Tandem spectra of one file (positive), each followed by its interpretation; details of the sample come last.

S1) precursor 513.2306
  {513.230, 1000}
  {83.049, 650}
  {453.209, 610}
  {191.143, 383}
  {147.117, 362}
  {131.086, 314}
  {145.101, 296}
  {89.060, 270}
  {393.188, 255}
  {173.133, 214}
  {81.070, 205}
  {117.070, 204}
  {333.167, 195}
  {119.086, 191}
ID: Losses from the precursor: C2H4O2 to 453.209, C6H12O6 to 333.167. Ion C23H38NaO11+, likely [M+Na]+ of C23H38O11; structure open. Another ion of the same compound would help confirm this. (p = 0.77). Retention 279 s.

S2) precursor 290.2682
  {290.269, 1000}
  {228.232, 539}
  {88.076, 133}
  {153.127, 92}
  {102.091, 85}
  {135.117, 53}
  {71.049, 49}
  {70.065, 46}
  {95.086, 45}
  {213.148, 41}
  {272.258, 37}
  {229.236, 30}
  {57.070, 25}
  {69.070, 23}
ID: [M+H]+ of C16H35NO3; probably 2-[decyl-[2-(2-hydroxyethoxy)ethyl]amino]ethanol, CCCCCCCCCCN(CCO)CCOCCO or a near isomer. (p = 0.73). Retention 280 s.
Candidates for C16H35NO3 [M+H]+, with the chance of each: 0.73 2-[decyl-[2-(2-hydroxyethoxy)ethyl]amino]ethanol, CCCCCCCCCCN(CCO)CCOCCO | 0.27 not listed

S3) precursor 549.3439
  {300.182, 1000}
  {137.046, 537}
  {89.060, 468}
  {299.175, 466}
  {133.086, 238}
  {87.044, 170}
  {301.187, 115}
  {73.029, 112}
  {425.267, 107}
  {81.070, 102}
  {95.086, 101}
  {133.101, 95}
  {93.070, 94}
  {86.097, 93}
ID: By mass alone: 137.046 C5H5N4O+, 89.060 C4H9O2+, 87.044 C4H7O2+. Possible markers: 89.060 (polyethylene glycol unit). No formula scored well. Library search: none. Retention 280 s.

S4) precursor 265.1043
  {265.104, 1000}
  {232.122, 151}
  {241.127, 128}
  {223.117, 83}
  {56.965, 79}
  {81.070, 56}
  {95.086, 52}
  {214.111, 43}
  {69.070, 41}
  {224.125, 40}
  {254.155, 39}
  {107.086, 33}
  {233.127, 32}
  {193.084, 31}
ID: By mass alone: 95.086 C7H11+, 81.070 C6H9+, 69.070 C5H9+. No formula scored well. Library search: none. Retention 280 s.

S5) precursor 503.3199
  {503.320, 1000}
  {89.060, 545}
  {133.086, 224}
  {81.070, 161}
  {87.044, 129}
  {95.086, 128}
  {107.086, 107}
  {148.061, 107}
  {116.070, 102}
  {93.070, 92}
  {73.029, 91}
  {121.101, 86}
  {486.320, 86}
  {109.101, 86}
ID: By mass alone: 89.060 C4H9O2+, 87.044 C4H7O2+, 81.070 C6H9+. Possible markers: 89.060 (polyethylene glycol unit). No formula scored well. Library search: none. Retention 281 s.

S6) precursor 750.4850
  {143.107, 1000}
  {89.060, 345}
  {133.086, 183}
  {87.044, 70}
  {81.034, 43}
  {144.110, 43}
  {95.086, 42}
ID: Ion C34H72NO16+, likely [M+NH4]+ of C34H68O16; structure open. (p = 0.88). Retention 282 s.
Candidates for C34H68O16 [M+NH4]+, with the chance of each: 0.20 CCCCCC(=O)OCCOCCOCCOCCOCCOCCOCCOCCOCCOCCOCCOCCOCCOCCO (in silico) | 0.80 not listed

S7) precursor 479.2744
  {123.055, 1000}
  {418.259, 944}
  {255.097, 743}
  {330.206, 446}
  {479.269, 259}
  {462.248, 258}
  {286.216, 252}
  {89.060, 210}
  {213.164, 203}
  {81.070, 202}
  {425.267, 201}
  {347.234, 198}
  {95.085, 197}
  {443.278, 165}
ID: Losses from the precursor: NH3 to 462.248, C5H8O4 to 347.234. Ion formula probably C25H39N2O7+. (p = 0.88). Retention 283 s.

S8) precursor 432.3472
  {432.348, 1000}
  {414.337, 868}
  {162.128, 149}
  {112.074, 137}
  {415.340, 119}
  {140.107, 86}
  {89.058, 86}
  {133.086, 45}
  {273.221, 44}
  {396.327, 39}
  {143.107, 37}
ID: Losses from the precursor: H2O to 414.337. Tentatively CC1CNC2C(C)C3C(CC4C5CCC6CC(O)CCC6(C)C5CCC43C)OC2(O)C1 or a related isomer (C27H45NO3, [M+H]+). Class: Steroids and steroid derivatives. (p = 0.50). Retention 283 s.
Candidates for C27H45NO3 [M+H]+, with the chance of each: 0.35 CC1CNC2C(C)C3C(CC4C5CCC6CC(O)CCC6(C)C5CCC43C)OC2(O)C1 | 0.06 CC1CNC2(CC1O)OC1CC3C4CCC5CC(O)CCC5(C)C4CCC3(C)C1C2C | 0.03 Peimine, CC1CCC2N(C1)CC1C3CC4C(CC(O)C5CC(O)CCC54C)C3CCC1C2(C)O | 0.56 not listed

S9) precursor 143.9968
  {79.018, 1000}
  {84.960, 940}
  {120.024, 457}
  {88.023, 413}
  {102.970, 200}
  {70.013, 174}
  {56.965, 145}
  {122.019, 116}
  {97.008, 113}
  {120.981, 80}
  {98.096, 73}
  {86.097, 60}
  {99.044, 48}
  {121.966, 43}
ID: By mass alone: 79.018 C5H3O+. No formula scored well. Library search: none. Retention 284 s.

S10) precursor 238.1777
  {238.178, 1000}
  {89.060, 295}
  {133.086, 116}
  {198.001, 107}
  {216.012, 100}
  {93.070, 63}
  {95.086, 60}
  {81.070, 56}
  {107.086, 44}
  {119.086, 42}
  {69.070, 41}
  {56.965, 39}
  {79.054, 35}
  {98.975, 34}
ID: Ion C12H25NNaO2+, likely [M+Na]+ of C12H25NO2; structure open. Another ion of the same compound would help confirm this. (p = 0.85). Retention 284 s.

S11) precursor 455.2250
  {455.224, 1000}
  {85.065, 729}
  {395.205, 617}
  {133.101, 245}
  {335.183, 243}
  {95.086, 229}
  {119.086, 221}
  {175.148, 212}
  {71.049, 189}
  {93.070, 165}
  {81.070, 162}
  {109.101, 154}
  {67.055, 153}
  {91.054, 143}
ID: Losses from the precursor: C2H4O2 to 395.205. Ion C21H36NaO9+, likely [M+Na]+ of C21H36O9; structure open. (p = 0.78). Retention 285 s.

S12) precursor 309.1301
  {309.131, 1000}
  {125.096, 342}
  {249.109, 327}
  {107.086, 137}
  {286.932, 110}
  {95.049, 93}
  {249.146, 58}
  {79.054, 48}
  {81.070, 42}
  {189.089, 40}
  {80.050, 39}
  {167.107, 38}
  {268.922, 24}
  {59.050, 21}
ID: Losses from the precursor: C2H4O2 to 249.109. Ion C14H22NaO6+, likely [M+Na]+ of C14H22O6; structure open. This scan alone may not settle the call. (p = 0.72). Retention 286 s.

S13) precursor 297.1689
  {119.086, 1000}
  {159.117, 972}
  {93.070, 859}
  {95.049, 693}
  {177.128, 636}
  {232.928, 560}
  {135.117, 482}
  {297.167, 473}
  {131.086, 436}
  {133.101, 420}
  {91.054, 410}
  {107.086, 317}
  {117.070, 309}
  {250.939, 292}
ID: Losses from the precursor: C6H10O5 to 135.117. By mass alone: 159.117 C12H15+, 119.086 C9H11+, 93.070 C7H9+. Ranked ion formulas (unconfirmed): C16H25O5+ (90% of fragment height). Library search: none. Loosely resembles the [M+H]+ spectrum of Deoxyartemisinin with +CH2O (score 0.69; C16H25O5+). Retention 286 s.

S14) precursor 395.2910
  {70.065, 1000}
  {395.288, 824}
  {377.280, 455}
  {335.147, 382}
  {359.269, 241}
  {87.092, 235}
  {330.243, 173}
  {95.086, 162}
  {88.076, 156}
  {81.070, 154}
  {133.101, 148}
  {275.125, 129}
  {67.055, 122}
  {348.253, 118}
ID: Losses from the precursor: H2O to 377.280, 2 H2O to 359.269. By mass alone: 95.086 C7H11+, 87.092 C4H11N2+, 70.065 C4H8N+. Possible markers: 70.065 (proline immonium). No formula scored well. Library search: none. Retention 286 s.

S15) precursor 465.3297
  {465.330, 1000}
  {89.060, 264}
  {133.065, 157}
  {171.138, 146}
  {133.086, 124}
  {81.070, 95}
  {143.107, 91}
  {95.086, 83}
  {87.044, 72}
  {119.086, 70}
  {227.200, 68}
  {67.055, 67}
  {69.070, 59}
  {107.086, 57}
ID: Ion formula probably C26H45N2O5+. This scan alone may not settle the call. (p = 0.72). Retention 287 s.
Candidates for C26H41NO5 [M+NH4]+, with the chance of each: 0.29 7-oxo-glycolithocholate, CC(CCC(=O)NCC(=O)O)C1CCC2C3C(=O)CC4CC(O)CCC4(C)C3CCC12C | 0.71 not listed

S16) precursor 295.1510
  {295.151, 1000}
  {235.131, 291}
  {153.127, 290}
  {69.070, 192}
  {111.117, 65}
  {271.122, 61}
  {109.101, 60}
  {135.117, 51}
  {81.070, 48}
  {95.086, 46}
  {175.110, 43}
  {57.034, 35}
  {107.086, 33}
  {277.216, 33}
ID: Losses from the precursor: C2H4O2 to 235.131. Ion C14H24NaO5+, likely [M+Na]+ of C14H24O5; structure open. (p = 0.77). Retention 287 s.

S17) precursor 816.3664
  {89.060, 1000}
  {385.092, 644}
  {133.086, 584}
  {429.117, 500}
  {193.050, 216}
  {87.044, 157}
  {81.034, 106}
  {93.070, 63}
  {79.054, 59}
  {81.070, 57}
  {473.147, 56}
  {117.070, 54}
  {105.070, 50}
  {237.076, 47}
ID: Ion C38H58NO18+, likely [M+NH4]+ of C38H54O18; structure open. (p = 0.77). Retention 287 s.

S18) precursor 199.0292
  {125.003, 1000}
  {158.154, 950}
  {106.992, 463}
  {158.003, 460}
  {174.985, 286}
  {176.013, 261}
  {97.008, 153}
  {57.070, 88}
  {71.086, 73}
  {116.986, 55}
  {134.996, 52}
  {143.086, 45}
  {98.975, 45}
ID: By mass alone: 57.070 C4H9+. No formula scored well. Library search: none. Retention 288 s.

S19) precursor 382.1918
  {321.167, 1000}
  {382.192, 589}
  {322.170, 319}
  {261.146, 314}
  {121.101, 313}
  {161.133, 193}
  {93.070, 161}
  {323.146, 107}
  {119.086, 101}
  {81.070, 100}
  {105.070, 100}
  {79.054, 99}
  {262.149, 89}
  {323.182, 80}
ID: Ion C18H30NaO7+, likely [M+Na]+ of C18H30O7; structure open. The selected precursor is its M+1 isotope peak. (p = 0.92). Retention 288 s.

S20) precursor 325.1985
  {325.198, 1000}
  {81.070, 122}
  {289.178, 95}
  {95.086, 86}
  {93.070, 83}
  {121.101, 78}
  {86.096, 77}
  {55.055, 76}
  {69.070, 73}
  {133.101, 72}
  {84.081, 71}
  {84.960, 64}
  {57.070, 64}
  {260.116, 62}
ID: Losses from the precursor: 2 H2O to 289.178. By mass alone: 95.086 C7H11+, 93.070 C7H9+, 81.070 C6H9+. No formula scored well. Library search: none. Retention 288 s.

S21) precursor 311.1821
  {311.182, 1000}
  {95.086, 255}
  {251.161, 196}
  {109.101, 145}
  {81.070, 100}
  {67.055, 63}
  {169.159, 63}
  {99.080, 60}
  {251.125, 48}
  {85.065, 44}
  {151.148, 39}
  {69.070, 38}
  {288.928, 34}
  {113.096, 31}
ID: Losses from the precursor: C2H4O2 to 251.161. Ion C15H28NaO5+, likely [M+Na]+ of C15H28O5; structure open. This scan alone may not settle the call. (p = 0.75). Retention 288 s.

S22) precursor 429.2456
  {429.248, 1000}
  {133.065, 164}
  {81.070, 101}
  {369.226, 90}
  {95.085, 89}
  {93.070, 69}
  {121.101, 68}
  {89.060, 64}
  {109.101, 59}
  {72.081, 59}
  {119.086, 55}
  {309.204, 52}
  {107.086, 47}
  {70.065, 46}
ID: Losses from the precursor: C2H4O2 to 369.226. By mass alone: 95.085 C7H11+, 93.070 C7H9+, 81.070 C6H9+. No formula scored well. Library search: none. Retention 289 s.

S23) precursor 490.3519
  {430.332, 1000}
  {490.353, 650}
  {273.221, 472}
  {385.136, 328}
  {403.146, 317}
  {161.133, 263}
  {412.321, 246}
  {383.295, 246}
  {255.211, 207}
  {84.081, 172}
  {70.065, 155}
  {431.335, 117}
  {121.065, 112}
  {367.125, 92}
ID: Losses from the precursor: C2H4O2 to 430.332. Ion C29H48NO5+, likely [M+H]+ of C29H47NO5; structure open. (p = 0.88). Retention 290 s.
Candidates for C29H47NO5 [M+H]+, with the chance of each: 0.15 CC(=O)OC1CC(CO)CNC12OC1CC3C4CCC5CC(O)CCC5(C)C4CCC3(C)C1C2C (in silico) | 0.03 CC(=O)OC1CCC2(C)C(CCC3C2CCC2(C)C3CC3OC4(NCC(CO)CC4O)C(C)C32)C1 (in silico) | 0.82 not listed

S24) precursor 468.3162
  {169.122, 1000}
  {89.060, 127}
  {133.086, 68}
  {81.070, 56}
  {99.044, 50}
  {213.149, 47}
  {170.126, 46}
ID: Ion C22H46NO9+, likely [M+NH4]+ of C22H42O9; structure open. (p = 0.81). Retention 291 s.

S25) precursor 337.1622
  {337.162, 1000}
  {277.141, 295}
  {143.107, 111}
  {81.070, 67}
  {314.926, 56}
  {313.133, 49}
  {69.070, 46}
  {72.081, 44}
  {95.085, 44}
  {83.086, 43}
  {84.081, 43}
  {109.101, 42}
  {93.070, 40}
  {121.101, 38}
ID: Losses from the precursor: C2H4O2 to 277.141. By mass alone: 81.070 C6H9+, 72.081 C4H10N+, 69.070 C5H9+. No formula scored well. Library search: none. Retention 291 s.

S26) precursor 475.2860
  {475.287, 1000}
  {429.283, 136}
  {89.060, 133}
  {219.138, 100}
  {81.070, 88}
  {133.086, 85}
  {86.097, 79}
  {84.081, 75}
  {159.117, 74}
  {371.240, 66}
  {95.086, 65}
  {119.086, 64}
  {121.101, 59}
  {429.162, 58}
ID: By mass alone: 89.060 C4H9O2+, 86.097 C5H12N+, 81.070 C6H9+. Possible markers: 89.060 (polyethylene glycol unit), 86.097 (leucine or isoleucine immonium). No formula scored well. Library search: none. Retention 292 s.

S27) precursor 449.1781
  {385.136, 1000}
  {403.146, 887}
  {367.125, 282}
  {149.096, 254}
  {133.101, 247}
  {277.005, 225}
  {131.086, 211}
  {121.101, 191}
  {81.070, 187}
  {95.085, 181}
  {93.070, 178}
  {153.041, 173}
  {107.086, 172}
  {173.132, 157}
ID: By mass alone: 149.096 C10H13O+, 131.086 C10H11+, 121.101 C9H13+. Ranked ion formulas (unconfirmed): C18H29N2O11+ (83% of fragment height). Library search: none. Retention 292 s.

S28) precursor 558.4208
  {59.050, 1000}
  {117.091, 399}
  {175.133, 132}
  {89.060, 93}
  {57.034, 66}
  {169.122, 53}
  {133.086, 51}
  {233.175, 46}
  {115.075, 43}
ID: [M+NH4]+ of C27H56O10, probably PPG (9), CC(O)COC(C)COC(C)COC(C)COC(C)COC(C)COC(C)COC(C)COC(C)CO. (p = 0.82). Retention 293 s.
Candidates for C27H56O10 [M+NH4]+, with the chance of each: 0.82 PPG (9), CC(O)COC(C)COC(C)COC(C)COC(C)COC(C)COC(C)COC(C)COC(C)CO | 0.18 not listed

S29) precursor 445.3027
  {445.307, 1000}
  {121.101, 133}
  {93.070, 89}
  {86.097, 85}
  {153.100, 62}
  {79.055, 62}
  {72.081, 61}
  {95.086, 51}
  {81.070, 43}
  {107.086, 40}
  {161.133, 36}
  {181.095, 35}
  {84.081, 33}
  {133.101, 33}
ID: Ion C24H42N2NaO4+, likely [M+Na]+ of C24H42N2O4; structure open. Another ion of the same compound would help confirm this. (p = 0.78). Retention 293 s.

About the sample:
Sample origin: Homo sapiens
Acquired on: Q Exactive
Study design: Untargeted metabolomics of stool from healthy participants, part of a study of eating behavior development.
Method: C18 RP-UHPLC, Q Exactive, positive mode
Material: stool
Clinical group: healthy
Extract: ethanol-water (9:1)
Dataset: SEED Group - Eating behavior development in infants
Keywords: Metabolomics
